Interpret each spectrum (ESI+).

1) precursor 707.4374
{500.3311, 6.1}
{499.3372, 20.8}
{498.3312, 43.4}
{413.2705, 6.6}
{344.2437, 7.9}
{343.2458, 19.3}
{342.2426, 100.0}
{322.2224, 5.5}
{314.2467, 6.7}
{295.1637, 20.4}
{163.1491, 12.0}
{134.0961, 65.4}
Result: Small ions: 163.1491 C12H19+, 134.0961 C9H12N+. Eluted at 6.6 min.

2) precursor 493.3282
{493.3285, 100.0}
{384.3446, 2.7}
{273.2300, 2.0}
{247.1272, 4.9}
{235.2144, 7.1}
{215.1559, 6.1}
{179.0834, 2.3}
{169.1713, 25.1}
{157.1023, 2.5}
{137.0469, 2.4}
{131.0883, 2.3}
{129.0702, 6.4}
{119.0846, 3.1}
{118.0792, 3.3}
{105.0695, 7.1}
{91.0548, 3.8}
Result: Small ions: 129.0702 C10H9+, 105.0695 C8H9+, 91.0548 C7H7+. Often a marker: 91.0548 (benzyl or tropylium); isomers are possible. Eluted at 6.2 min.

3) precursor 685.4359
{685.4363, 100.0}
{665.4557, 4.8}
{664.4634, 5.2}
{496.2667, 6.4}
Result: Best ion formula, uncertain: C42H63NaO4P+. This ion alone may not settle the call. Eluted at 11.2 min.

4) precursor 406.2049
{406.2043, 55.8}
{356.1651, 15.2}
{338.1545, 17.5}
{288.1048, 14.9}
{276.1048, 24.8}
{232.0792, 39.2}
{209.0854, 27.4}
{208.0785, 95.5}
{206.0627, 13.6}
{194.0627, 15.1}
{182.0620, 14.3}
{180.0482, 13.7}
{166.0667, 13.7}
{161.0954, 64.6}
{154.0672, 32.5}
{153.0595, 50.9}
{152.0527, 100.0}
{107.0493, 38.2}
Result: Unknown. Eluted at 6.2 min.

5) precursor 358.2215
{358.2210, 100.0} <C22H32NOS+ (precursor)>
{327.1973, 10.5}
{326.1946, 60.7} <C21H28NS+ (loss of CH4O)>
{258.1308, 10.9} <C16H20NS+ (loss of C6H12O)>
{244.1151, 5.3} <C15H18NS+ (loss of C7H14O)>
{232.1145, 3.1} <C14H18NS+ (loss of C8H14O)>
{230.0992, 3.3} <C14H16NS+ (loss of C8H16O)>
{219.1027, 3.6}
{218.0980, 8.1}
{216.0838, 3.4} <C13H14NS+ (loss of C9H18O)>
{190.0688, 3.6} <C11H12NS+ (loss of C11H20O)>
{179.0761, 10.3} <C10H13NS+•>
{178.0686, 18.1} <C10H12NS+ (loss of C12H20O)>
{166.0677, 4.4} <C9H12NS+ (loss of C13H20O)>
{164.0528, 15.1} <C9H10NS+ (loss of C13H22O)>
{153.0606, 7.2} <C8H11NS+•>
{152.0531, 31.8} <C8H10NS+>
{97.0113, 4.7} <C5H5S+>
Result: Likely formula C22H31NOS ([M+H]+, ion C22H32NOS+). Estimated probability 0.79. Eluted at 8.7 min.
Candidates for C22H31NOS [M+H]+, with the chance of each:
  0.11 C=CCC(CCC=CC=CCCC=Cc1csc(C2CC2C)n1)OC (in silico)
  0.10 C=CCC(O)CCC(C)=CC=CCCC=Cc1csc(C2CC2C)n1
  0.79 other

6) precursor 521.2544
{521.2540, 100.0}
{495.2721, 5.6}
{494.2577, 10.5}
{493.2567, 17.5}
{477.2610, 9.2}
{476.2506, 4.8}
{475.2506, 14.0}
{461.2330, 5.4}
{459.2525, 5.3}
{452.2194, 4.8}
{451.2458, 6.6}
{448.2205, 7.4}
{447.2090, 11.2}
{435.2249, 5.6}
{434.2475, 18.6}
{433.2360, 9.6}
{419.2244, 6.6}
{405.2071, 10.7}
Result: Mass differences fit CO to 493.2567, CH2O2 to 475.2506, C2H4O2 to 461.2330. Eluted at 8.9 min.

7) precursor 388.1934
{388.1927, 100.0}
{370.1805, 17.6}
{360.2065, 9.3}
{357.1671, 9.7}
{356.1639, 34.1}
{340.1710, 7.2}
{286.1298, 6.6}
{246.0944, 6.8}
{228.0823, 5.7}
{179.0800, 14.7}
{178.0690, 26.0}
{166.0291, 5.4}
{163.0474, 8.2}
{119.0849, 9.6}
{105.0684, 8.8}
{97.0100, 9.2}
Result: Mass differences fit H2O to 370.1805. Small ions: 119.0849 C9H11+. Eluted at 6.1 min.

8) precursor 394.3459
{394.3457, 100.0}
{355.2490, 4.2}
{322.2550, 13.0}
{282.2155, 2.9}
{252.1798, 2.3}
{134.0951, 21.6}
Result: Composition C28H44N+; not identified further. This scan alone may not settle the call. Eluted at 11.0 min.

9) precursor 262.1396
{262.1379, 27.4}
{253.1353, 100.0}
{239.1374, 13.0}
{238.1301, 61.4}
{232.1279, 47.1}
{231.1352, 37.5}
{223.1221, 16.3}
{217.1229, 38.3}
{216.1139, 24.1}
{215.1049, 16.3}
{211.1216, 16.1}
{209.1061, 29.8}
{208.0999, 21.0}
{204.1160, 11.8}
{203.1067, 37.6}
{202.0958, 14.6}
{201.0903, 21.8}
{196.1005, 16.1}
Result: Mass differences fit CH2O to 232.1279. Eluted at 6.8 min.

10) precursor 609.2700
{609.2687, 100.0} <C35H37N4O6+ (precursor)>
{607.2440, 7.3}
{591.2620, 16.1} <C35H35N4O5+ (loss of H2O)>
{560.2386, 8.0} <C34H32N4O4+•>
{559.2320, 14.3} <C34H31N4O4+ (loss of CH6O2)>
{551.2610, 12.2}
{550.2560, 12.1}
{549.2478, 7.3} <C33H33N4O4+ (loss of C2H4O2)>
{531.2377, 11.1} <C33H31N4O3+ (loss of C2H6O3)>
{521.2556, 7.0} <C32H33N4O3+ (loss of C3H4O3)>
{516.2488, 10.7} <C30H34N3O5+ (loss of C5H3NO)>
{515.2432, 16.7}
{503.2469, 7.6} <C32H31N4O2+ (loss of C3H6O4)>
{501.2289, 8.4}
{487.2062, 8.4}
{485.2380, 12.7}
{476.2119, 7.8} <C34H26N3+ (loss of CH11NO6)>
{459.2180, 8.9}
Result: Best ion formula, uncertain: C35H37N4O6+. Likely class: Tetrapyrroles and derivatives. Estimated probability 0.59. Eluted at 8.5 min.

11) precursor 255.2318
{237.2215, 65.3} <C16H29O+ (loss of H2O)>
{220.2134, 27.0}
{219.2108, 100.0} <C16H27+ (loss of 2 H2O)>
{185.1503, 13.1}
{181.1567, 13.5}
{172.0974, 38.8}
{167.1428, 24.8} <C11H19O+ (loss of C5H12O)>
{163.1492, 28.9}
{153.1297, 20.5}
{149.1329, 38.1}
{143.1077, 14.0} <C8H15O2+ (loss of C8H16)>
{139.1125, 24.6} <C9H15O+ (loss of C7H16O)>
{135.1170, 31.7} <C10H15+ (loss of C6H16O2)>
{125.0951, 18.7} <C8H13O+ (loss of C8H18O)>
{121.1028, 41.4}
{109.1016, 23.2} <C8H13+ (loss of C8H18O2)>
{107.0850, 21.6} <C8H11+ (loss of C8H20O2)>
{97.1024, 13.5}
Result: Tentatively the lipid FA 16:1 (C16H30O2, [M+H]+). Estimated probability 0.58. Eluted at 7.8 min.

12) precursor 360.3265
{360.3259, 100.0} <C24H42NO+ (precursor)>
{168.0611, 5.8}
{122.0962, 11.7} <C8H12N+>
{106.0713, 5.4}
{105.0701, 55.0} <C8H9+>
{103.0570, 5.3}
Result: [M+H]+ of C24H41NO; probably C16 0 N-Acyl 2-phenylethylamine, CCCCCCCCCCCCCCCC(=O)NCCc1ccccc1 or a near isomer. Likely class: Fatty Acyls. Estimated probability 0.80. Eluted at 9.5 min.
Candidates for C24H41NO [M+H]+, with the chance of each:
  0.80 C16 0 N-Acyl 2-phenylethylamine, CCCCCCCCCCCCCCCC(=O)NCCc1ccccc1
  0.20 other

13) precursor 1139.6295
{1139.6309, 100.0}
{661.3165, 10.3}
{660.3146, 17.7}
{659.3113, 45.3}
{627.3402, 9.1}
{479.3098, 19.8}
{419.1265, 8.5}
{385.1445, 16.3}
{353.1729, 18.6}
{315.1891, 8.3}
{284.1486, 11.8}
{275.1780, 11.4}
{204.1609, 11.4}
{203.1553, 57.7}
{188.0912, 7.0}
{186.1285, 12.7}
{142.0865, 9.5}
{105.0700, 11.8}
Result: Small ions: 105.0700 C8H9+. Eluted at 7.6 min.

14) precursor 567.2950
{567.2940, 100.0} <C34H39N4O4+ (precursor)>
{565.3154, 4.1}
{538.2550, 5.0} <C32H34N4O4+•>
{495.2667, 13.4} <C32H35N2O3+ (loss of C2H4N2O)>
{494.2679, 12.7} <C33H36NO3+ (loss of CH3N3O)>
{493.2527, 4.4}
{479.2442, 17.7} <C30H31N4O2+ (loss of C4H8O2)>
{423.2539, 6.9}
{422.2393, 9.5}
{421.2383, 14.5} <C28H29N4+ (loss of C6H10O4)>
{337.1006, 3.7}
{254.1001, 4.5} <C10H14N4O4+•>
Result: Likely formula C34H38N4O4 ([M+H]+, ion C34H39N4O4+). Likely class: Tetrapyrroles and derivatives. This scan alone may not settle the call. Estimated probability 0.80. Eluted at 6.6 min.

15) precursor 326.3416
{326.3410, 100.0} <C21H44NO+ (precursor)>
{285.2783, 5.2}
{257.2668, 4.9}
{256.2628, 37.1} <C16H34NO+ (loss of C5H10)>
{172.1710, 2.7}
Result: [M+H]+ of C21H43NO; a weak lead is amylamine-C16:0, CCCCCCCCCCCCCCCC(=O)NCCCCC or something close to it. This scan alone may not settle the call. Estimated probability 0.69. Eluted at 9.6 min.
Candidates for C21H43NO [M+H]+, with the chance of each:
  0.17 N-(3-methylbutyl)hexadecanamide, CCCCCCCCCCCCCCCC(=O)NCCC(C)C
  0.06 amylamine-C16:0, CCCCCCCCCCCCCCCC(=O)NCCCCC
  0.05 N-pentan-3-ylhexadecanamide, CCCCCCCCCCCCCCCC(=O)NC(CC)CC
  0.72 other

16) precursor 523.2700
{523.2696, 100.0} <C32H35N4O3+ (precursor)>
{496.2801, 4.2}
{495.2777, 9.4} <C31H35N4O2+ (loss of CO)>
{479.2430, 3.2} <C30H31N4O2+ (loss of C2H4O)>
{478.2709, 3.5} <C31H34N4O+•>
{477.2624, 6.2} <C31H33N4O+ (loss of CH2O2)>
{451.2509, 4.3} <C29H31N4O+ (loss of C3H4O2)>
{450.2392, 9.5} <C29H30N4O+•>
{449.2360, 6.0} <C29H29N4O+ (loss of C3H6O2)>
{436.2209, 10.0}
{435.2161, 18.2} <C28H27N4O+ (loss of C4H8O2)>
{423.2159, 3.7} <C27H27N4O+ (loss of C5H8O2)>
{422.2465, 3.3}
{421.2341, 4.1} <C25H31N3O3+•>
{421.2012, 5.0} <C27H25N4O+ (loss of C5H10O2)>
{407.2192, 2.7} <C24H29N3O3+•>
{393.2109, 3.0} <C28H27NO+•>
{251.1535, 2.8} <C17H19N2+>
Result: Likely formula C32H34N4O3 ([M+H]+, ion C32H35N4O3+). Likely class: Tetrapyrroles and derivatives. Estimated probability 0.86. Eluted at 8.6 min.

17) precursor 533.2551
{533.2558, 100.0} <C33H33N4O3+ (precursor)>
{518.2312, 7.0} <C32H30N4O3+•>
{516.2465, 19.9}
{515.2436, 42.1} <C33H31N4O2+ (loss of H2O)>
{501.2322, 6.3}
{500.2209, 7.8} <C32H28N4O2+•>
{487.2399, 5.2}
{461.2598, 7.2} <C32H33N2O+ (loss of CN2O2)>
{445.2295, 7.4} <C31H29N2O+ (loss of C2H4N2O2)>
{443.2072, 6.1} <C26H27N4O3+ (loss of C7H6)>
{442.2122, 5.3} <C27H28N3O3+ (loss of C6H5N)>
Result: Likely formula C33H32N4O3 ([M+H]+, ion C33H33N4O3+). Likely class: Tetrapyrroles and derivatives. This scan alone may not settle the call. Estimated probability 0.75. Eluted at 8.7 min.

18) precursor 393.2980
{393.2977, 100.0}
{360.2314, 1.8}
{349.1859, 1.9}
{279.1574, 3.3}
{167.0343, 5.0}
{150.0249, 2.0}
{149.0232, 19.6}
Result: Likely formula C22H42O4 ([M+Na]+, ion C22H42NaO4+). Eluted at 9.9 min.

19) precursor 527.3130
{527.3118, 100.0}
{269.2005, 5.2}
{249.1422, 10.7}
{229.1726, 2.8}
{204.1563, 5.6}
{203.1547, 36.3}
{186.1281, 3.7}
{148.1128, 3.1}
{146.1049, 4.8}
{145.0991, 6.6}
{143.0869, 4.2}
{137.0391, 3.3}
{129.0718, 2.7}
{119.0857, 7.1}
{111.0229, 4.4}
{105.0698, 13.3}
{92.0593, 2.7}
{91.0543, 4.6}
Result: Small ions: 148.1128 C10H14N+, 119.0857 C9H11+, 105.0698 C8H9+, 91.0543 C7H7+. Eluted at 6.1 min.

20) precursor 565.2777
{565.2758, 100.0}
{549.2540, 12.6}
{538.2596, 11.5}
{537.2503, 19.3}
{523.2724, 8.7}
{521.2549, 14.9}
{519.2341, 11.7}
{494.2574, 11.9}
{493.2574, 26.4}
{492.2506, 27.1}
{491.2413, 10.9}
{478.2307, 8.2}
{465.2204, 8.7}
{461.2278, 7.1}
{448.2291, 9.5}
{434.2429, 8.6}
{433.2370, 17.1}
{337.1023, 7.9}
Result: Mass differences fit C2H6O to 519.2341, C5H8O4 to 433.2370. Eluted at 8.1 min.

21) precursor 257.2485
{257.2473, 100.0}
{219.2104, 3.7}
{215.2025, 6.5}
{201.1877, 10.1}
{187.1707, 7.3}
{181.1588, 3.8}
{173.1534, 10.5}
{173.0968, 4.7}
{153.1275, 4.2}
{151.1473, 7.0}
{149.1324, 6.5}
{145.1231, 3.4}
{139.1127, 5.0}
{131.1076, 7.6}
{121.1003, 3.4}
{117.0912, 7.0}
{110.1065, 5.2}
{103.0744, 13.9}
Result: Likely formula C16H32O2 ([M+H]+, ion C16H33O2+). Eluted at 8.7 min.

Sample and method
Species: Cyanobacteria
MS platform: maXis
Study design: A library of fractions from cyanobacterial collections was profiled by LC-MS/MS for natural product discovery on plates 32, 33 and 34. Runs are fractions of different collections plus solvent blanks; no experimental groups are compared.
Study: Cyanobacteria Plate 32 33 34
